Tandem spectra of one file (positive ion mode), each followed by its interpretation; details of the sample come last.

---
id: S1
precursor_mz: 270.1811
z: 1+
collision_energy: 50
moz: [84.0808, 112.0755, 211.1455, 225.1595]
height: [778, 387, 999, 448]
annotation: ["C5H10N+", "C6H10NO+", null, "C12H21N2O2+ (CH3NO lost)"]
Assignment: Composition C13H24N3O3+; not identified further. A better scan would help confirm this. Confidence 0.92. Elutes at 1133 s.

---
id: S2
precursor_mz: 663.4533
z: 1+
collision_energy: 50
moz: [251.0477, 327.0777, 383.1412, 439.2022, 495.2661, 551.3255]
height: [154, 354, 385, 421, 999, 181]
annotation: [null, "C18H16O4P+", "C22H24O4P+", "C26H32O4P+", "C30H40O4P+", null]
Assignment: Likely Tris(2,4-di-tert-butylphenyl)phosphate, CC(C)(C)c1ccc(OP(=O)(Oc2ccc(C(C)(C)C)cc2C(C)(C)C)Oc2ccc(C(C)(C)C)cc2C(C)(C)C)c(C(C)(C)C)c1 or a close isomer (C42H63O4P, [M+H]+). Confidence 0.77. Elutes at 1133 s.
Possible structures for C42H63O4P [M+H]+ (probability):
- 0.30 Tris(2,4-di-tert-butylphenyl)phosphate, CC(C)(C)c1ccc(OP(=O)(Oc2ccc(C(C)(C)C)cc2C(C)(C)C)Oc2ccc(C(C)(C)C)cc2C(C)(C)C)c(C(C)(C)C)c1
- 0.05 tris(3,5-ditert-butylphenyl) phosphate, CC(C)(C)c1cc(OP(=O)(Oc2cc(C(C)(C)C)cc(C(C)(C)C)c2)Oc2cc(C(C)(C)C)cc(C(C)(C)C)c2)cc(C(C)(C)C)c1
- 0.05 tris[2-(2,4,4-trimethylpentan-2-yl)phenyl] phosphate, CC(C)(C)CC(C)(C)c1ccccc1OP(=O)(Oc1ccccc1C(C)(C)CC(C)(C)C)Oc1ccccc1C(C)(C)CC(C)(C)C
- 0.60 something else

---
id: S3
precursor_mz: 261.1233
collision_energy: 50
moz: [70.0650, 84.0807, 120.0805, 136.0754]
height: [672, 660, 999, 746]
annotation: ["C4H8N+", "C5H10N+", "C8H10N+", "C8H10NO+"]
Assignment: [M+H]+ of C14H16N2O3; a weak lead is cyclo(tyrosyl-prolyl), O=C1NC(Cc2ccc(O)cc2)C(=O)N2CCCC12 or something close to it. Confidence 0.58. Elutes at 1133 s.
Possible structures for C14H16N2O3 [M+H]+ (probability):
- 0.58 cyclo(tyrosyl-prolyl), O=C1NC(Cc2ccc(O)cc2)C(=O)N2CCCC12
- 0.42 something else

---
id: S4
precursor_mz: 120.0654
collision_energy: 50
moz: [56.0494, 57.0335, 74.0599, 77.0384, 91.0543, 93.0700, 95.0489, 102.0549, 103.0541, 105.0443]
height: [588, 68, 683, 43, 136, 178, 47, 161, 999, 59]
annotation: ["C3H6N+ (CH2O2 + H2O lost)", "C3H5O+ (CH5NO2 lost)", "C3H8NO+ (CH2O2 lost)", null, null, null, null, "C4H8NO2+ (H2O lost)", null, null]
Assignment: Composition C4H10NO3+; not identified further. Class: Carboxylic acids and derivatives. Confidence 1.00. Elutes at 1133 s.

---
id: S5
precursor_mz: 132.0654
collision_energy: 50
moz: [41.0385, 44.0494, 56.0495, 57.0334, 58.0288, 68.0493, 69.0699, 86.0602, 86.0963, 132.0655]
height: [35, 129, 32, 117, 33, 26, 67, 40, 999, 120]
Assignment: Composition C5H10NO3+; not identified further. Much of the strong signal is not assigned to this ion. The spectrum may be mixed. Elutes at 1133 s.

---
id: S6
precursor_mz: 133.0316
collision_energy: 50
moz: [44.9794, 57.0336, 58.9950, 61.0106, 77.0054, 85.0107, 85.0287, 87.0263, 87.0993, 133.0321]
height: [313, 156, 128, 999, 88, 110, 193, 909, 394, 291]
annotation: ["CHS+ (C4H8O2 lost)", "C3H5O+ (C2H4OS lost)", "C2H3S+ (C3H6O2 lost)", "C2H5S+ (C3H4O2 lost)", "C2H5OS+ (C3H4O lost)", "C4H5S+ (CH4O2 lost)", "C4H5O2+ (CH4S lost)", "C4H7S+ (CH2O2 lost)", null, "C5H9O2S+ (precursor)"]
Assignment: Likely formula C5H8O2S ([M+H]+, ion C5H9O2S+). Confidence 0.73. The spectrum may be mixed. Elutes at 1133 s.
Possible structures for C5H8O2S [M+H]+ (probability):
- 0.19 3-methylsulfanyloxolan-2-one, CSC1CCOC1=O
- 0.81 something else

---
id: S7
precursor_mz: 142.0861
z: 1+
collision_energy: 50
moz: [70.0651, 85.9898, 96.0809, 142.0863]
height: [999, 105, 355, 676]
annotation: ["C4H8N+ (C3H4O2 lost)", null, "C6H10N+ (CH2O2 lost)", "C7H12NO2+ (precursor)"]
Assignment: Likely formula C7H11NO2 ([M+H]+, ion C7H12NO2+). Confidence 0.80. Elutes at 1134 s.

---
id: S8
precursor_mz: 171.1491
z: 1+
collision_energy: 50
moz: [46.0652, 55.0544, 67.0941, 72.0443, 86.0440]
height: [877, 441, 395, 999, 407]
annotation: ["C2H8N+", "C4H7+", null, "C3H6NO+ (C6H13N lost)", null]
Assignment: Likely formula C9H18N2O ([M+H]+, ion C9H19N2O+). Class: Organic carbonic acids and derivatives. Confidence 0.80. Elutes at 1134 s.
Possible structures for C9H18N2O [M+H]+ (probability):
- 0.07 3-Cyclohexyl-1,1-dimethylurea, CN(C)C(=O)NC1CCCCC1
- 0.03 1-Cyclohexyl-3-ethylurea, CCNC(=O)NC1CCCCC1
- 0.90 something else

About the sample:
Organism: Escherichia coli
MS platform: Thermo Orbitrap Exploris 240
Time: 2 h
Material: culture supernatant
Dose: 4x MIC
Strain: clinical isolate
Dataset: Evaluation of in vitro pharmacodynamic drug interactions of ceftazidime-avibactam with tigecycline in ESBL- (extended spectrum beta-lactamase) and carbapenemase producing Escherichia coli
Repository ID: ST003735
